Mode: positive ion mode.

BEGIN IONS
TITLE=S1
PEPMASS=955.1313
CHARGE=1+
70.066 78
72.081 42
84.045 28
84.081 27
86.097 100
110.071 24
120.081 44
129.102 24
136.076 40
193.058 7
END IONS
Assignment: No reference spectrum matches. No formula scored well. Fragments with one fitting formula: 129.102 C6H13N2O+, 120.081 C8H10N+, 110.071 C5H8N3+, 86.097 C5H12N+, 84.081 C5H10N+, 84.045 C4H6NO+, 72.081 C4H10N+, 70.066 C4H8N+. It comes off at 276 s.

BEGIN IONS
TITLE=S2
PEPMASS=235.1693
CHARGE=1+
95.086 4 C7H11+
145.956 4
170.958 5
217.159 100 C15H21O+
218.161 10
235.169 41 C15H23O2+ (precursor)
END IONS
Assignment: Ion C15H23O2+, likely [M+H]+ of C15H22O2; structure open. It comes off at 277 s.

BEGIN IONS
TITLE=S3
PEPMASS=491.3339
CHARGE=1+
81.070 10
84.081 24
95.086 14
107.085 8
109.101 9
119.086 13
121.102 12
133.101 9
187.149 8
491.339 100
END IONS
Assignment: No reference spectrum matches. No formula scored well. Fragments with one fitting formula: 133.101 C10H13+, 121.102 C9H13+, 119.086 C9H11+, 109.101 C8H13+, 107.085 C8H11+, 95.086 C7H11+, 84.081 C5H10N+, 81.070 C6H9+. It comes off at 281 s.

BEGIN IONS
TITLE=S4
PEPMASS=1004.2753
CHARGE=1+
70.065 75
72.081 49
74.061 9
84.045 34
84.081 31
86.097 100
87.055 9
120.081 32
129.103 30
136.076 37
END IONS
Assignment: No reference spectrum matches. No formula scored well. Fragments with one fitting formula: 136.076 C8H10NO+, 129.103 C6H13N2O+, 120.081 C8H10N+, 87.055 C3H7N2O+, 86.097 C5H12N+, 84.081 C5H10N+, 84.045 C4H6NO+, 74.061 C3H8NO+, 72.081 C4H10N+, 70.065 C4H8N+. It comes off at 293 s.

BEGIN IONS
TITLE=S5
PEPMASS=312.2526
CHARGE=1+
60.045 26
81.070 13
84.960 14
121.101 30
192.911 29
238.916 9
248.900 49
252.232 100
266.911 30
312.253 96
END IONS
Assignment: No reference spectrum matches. No formula scored well. Mass differences fit C2H4O2 to 252.232. Fragments with one fitting formula: 121.101 C9H13+, 81.070 C6H9+, 60.045 C2H6NO+. It comes off at 294 s.

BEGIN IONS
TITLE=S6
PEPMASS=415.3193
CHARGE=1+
81.070 20 C6H9+
85.029 49 C4H5O2+
105.070 100 C8H9+
107.086 19 C8H11+
109.101 19 C8H13+
121.065 28 C8H9O+
133.101 17 C10H13+
147.117 17 C11H15+
397.310 85 C27H41O2+
415.325 17 C27H43O3+ (precursor)
END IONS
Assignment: Tentative composition C27H43O3+. This scan alone may not settle the call. It comes off at 302 s.

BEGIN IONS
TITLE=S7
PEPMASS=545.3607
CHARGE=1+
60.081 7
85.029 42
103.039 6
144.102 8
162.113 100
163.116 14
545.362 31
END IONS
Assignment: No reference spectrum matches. No formula scored well. Fragments with one fitting formula: 162.113 C7H16NO3+, 103.039 C4H7O3+, 85.029 C4H5O2+, 60.081 C3H10N+. It comes off at 316 s.

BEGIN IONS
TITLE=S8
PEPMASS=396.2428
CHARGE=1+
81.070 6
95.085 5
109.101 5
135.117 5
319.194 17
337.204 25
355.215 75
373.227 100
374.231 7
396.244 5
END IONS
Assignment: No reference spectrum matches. No formula scored well. Fragments with one fitting formula: 109.101 C8H13+, 95.085 C7H11+, 81.070 C6H9+. It comes off at 322 s.
